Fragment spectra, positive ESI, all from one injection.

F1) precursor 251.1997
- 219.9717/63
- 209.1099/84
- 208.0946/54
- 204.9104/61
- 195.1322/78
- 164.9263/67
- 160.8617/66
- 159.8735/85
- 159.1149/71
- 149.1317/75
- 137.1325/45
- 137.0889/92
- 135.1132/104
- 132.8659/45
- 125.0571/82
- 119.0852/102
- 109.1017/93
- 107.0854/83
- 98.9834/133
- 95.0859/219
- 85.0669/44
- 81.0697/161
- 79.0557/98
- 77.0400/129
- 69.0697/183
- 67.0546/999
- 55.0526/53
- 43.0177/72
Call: The ion is C16H27O2+. A better scan would help confirm this.
Peaks:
43.0177: C2H3O+
67.0546: C5H7+
69.0697: C5H9+
81.0697: C6H9+
95.0859: C7H11+
107.0854: C8H11+
109.1017: C8H13+
119.0852: C9H11+
137.1325: C10H17+
149.1317: C11H17+

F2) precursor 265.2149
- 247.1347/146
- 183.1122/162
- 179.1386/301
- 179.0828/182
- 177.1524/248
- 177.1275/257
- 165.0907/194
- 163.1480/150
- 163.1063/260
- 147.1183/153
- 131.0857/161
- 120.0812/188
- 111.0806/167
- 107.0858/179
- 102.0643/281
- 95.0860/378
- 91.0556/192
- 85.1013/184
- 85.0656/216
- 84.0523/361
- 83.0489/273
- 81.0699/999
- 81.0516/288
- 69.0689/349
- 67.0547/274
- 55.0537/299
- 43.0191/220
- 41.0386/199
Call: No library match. No confident formula. By mass alone: 165.0907 C10H13O2+, 163.1480 C12H19+, 111.0806 C7H11O+, 107.0858 C8H11+, 85.1013 C6H13+, 83.0489 C5H7O+, 81.0699 C6H9+, 55.0537 C4H7+, 41.0386 C3H5+.

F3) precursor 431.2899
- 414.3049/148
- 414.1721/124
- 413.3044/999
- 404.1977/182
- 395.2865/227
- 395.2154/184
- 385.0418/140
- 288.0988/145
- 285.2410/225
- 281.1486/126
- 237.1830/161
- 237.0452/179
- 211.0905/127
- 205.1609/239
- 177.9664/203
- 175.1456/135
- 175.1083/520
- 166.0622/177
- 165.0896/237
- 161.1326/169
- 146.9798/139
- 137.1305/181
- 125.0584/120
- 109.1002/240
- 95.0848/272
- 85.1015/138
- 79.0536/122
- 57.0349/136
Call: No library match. No confident formula. By mass alone: 161.1326 C12H17+, 85.1015 C6H13+.

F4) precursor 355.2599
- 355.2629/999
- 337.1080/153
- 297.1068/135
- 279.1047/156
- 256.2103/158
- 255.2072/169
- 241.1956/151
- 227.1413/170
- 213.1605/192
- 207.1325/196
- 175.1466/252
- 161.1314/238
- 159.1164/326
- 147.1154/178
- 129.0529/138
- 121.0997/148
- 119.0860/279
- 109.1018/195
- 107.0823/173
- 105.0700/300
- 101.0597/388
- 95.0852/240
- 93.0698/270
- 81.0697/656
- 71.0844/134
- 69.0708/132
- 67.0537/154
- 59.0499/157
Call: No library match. No confident formula. By mass alone: 159.1164 C12H15+, 105.0700 C8H9+, 101.0597 C5H9O2+, 95.0852 C7H11+, 93.0698 C7H9+, 81.0697 C6H9+, 67.0537 C5H7+.

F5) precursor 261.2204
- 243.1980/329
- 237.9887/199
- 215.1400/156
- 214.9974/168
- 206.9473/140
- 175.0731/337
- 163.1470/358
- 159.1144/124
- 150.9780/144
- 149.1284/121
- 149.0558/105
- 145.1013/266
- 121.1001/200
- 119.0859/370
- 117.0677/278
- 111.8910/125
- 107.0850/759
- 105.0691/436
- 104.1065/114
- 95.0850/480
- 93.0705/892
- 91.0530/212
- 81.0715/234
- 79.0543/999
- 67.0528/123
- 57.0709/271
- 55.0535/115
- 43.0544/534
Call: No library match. No confident formula. By mass alone: 145.1013 C11H13+, 107.0850 C8H11+, 95.0850 C7H11+, 79.0543 C6H7+, 43.0544 C3H7+.

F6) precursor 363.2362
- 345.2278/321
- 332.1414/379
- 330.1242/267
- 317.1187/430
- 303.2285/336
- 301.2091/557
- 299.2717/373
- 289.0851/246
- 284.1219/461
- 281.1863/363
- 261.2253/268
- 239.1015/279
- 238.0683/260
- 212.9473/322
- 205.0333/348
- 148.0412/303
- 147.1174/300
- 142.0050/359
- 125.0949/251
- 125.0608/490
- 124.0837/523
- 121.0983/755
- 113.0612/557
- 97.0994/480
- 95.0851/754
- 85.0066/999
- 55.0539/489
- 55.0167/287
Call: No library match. No confident formula. By mass alone: 95.0851 C7H11+, 55.0539 C4H7+.

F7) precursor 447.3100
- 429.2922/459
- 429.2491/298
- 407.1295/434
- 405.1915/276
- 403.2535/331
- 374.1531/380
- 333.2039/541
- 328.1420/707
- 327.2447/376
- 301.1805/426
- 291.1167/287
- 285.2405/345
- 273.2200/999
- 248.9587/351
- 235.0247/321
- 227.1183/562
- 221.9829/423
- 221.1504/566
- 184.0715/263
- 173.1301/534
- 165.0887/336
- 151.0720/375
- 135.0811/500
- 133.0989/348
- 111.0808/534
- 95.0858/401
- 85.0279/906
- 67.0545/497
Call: Best ion formula, uncertain: C27H43O5+.

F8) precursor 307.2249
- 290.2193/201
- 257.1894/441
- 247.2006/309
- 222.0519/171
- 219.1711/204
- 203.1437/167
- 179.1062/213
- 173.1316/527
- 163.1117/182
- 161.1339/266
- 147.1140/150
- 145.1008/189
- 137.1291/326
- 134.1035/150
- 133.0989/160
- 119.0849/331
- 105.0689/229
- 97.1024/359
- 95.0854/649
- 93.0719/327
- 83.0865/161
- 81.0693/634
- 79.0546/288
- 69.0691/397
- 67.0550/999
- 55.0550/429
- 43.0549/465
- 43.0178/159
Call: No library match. No confident formula. By mass alone: 163.1117 C11H15O+, 145.1008 C11H13+, 95.0854 C7H11+, 81.0693 C6H9+, 79.0546 C6H7+, 43.0178 C2H3O+.

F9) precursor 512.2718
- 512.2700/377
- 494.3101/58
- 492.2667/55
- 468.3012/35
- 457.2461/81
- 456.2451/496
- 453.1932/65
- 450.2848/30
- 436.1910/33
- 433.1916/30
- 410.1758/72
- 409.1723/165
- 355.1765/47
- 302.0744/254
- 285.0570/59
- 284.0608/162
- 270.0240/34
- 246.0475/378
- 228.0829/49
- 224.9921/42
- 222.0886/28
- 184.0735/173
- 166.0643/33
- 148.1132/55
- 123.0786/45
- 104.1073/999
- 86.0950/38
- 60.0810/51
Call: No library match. No confident formula. By mass alone: 104.1073 C5H14NO+, 60.0810 C3H10N+. Commonly read as 104.1073 (choline), though other structures fit.

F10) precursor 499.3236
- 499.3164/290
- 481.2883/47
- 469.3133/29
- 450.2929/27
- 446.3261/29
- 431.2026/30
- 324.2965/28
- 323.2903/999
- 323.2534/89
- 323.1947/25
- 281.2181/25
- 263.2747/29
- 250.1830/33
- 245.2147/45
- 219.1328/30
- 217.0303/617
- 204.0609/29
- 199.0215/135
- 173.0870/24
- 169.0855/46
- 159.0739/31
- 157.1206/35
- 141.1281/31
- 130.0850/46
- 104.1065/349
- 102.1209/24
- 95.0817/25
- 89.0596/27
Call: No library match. No confident formula. Precursor loses C6H8O6 to 323.2903. By mass alone: 104.1065 C5H14NO+. Commonly read as 104.1065 (choline), though other structures fit.

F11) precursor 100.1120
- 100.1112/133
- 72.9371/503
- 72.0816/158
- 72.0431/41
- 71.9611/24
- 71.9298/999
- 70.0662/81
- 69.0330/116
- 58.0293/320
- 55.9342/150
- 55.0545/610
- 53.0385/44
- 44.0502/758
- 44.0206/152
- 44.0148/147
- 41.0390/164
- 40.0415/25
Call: Likely formula C6H13N ([M+H]+, ion C6H14N+). Much of the strong signal is not assigned to this ion.

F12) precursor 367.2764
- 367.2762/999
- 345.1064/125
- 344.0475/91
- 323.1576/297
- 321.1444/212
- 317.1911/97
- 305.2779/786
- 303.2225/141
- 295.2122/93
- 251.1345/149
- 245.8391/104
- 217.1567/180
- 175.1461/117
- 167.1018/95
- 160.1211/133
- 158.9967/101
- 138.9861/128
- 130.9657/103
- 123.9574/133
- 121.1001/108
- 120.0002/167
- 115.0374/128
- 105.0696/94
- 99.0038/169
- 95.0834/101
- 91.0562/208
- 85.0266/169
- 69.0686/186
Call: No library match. No confident formula. By mass alone: 105.0696 C8H9+.

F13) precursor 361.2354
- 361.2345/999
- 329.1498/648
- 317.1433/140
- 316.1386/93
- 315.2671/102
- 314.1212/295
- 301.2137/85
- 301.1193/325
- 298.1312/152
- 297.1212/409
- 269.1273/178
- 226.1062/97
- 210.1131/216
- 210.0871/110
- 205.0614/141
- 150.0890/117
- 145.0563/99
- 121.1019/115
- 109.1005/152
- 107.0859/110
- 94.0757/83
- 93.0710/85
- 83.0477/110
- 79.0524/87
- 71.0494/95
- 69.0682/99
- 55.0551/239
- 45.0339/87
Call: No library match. No confident formula. Precursor loses C2H4O2 to 301.2137. By mass alone: 71.0494 C4H7O+.

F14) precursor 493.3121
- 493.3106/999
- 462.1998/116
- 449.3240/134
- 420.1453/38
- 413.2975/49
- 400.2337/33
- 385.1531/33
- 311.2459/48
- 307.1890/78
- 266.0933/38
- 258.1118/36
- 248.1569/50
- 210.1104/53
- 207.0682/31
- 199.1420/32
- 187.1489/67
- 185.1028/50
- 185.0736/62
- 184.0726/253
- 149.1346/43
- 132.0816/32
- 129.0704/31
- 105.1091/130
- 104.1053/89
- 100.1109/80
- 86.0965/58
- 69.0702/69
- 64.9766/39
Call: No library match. No confident formula. By mass alone: 86.0965 C5H12N+, 69.0702 C5H9+.

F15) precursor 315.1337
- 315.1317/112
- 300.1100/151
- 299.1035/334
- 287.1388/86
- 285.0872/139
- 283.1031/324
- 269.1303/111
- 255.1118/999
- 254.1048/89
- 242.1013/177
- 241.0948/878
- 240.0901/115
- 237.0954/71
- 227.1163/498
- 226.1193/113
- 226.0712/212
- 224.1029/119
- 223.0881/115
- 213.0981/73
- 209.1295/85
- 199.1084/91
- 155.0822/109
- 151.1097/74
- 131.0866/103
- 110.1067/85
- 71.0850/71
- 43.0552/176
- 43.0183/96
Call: Likely formula C17H18N2O4 ([M+H]+, ion C17H19N2O4+).

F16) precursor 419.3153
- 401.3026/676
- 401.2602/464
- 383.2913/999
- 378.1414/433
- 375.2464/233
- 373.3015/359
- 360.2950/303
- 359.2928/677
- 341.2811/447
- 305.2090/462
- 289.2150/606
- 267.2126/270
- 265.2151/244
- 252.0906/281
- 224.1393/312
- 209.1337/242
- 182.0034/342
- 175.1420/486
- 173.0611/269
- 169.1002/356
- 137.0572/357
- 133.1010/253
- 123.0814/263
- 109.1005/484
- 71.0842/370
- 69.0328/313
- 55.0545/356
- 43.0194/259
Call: Best ion formula, uncertain: C26H43O4+.

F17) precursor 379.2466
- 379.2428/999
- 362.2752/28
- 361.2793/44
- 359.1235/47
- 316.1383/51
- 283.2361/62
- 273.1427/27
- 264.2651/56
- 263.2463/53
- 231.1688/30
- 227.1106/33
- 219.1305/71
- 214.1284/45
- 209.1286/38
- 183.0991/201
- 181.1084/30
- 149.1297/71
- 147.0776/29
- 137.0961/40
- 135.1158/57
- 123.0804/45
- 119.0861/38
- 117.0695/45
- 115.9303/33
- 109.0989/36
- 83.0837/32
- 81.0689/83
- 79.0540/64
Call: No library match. No confident formula. By mass alone: 137.0961 C9H13O+, 123.0804 C8H11O+, 117.0695 C9H9+, 79.0540 C6H7+.

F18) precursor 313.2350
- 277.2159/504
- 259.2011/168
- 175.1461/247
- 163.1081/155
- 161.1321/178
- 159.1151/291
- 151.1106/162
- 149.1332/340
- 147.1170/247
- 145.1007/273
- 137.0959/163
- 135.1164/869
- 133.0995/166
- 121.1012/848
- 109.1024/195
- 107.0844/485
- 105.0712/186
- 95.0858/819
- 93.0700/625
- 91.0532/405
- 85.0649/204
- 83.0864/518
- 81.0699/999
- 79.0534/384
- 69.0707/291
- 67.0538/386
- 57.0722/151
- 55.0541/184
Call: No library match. No confident formula. By mass alone: 135.1164 C10H15+, 95.0858 C7H11+, 93.0700 C7H9+, 85.0649 C5H9O+, 81.0699 C6H9+, 67.0538 C5H7+, 55.0541 C4H7+.

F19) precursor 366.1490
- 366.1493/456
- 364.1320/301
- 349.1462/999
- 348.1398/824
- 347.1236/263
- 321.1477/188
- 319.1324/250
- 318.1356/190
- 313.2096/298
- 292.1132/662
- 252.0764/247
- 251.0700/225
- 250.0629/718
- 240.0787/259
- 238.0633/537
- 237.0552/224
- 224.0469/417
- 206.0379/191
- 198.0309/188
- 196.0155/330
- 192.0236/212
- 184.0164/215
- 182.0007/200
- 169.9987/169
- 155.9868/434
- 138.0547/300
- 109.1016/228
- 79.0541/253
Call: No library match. No confident formula. By mass alone: 138.0547 C7H8NO2+, 79.0541 C6H7+.

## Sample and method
Sample origin: Homo sapiens
Instrument: 6545 Q-TOF LC/MS
Title: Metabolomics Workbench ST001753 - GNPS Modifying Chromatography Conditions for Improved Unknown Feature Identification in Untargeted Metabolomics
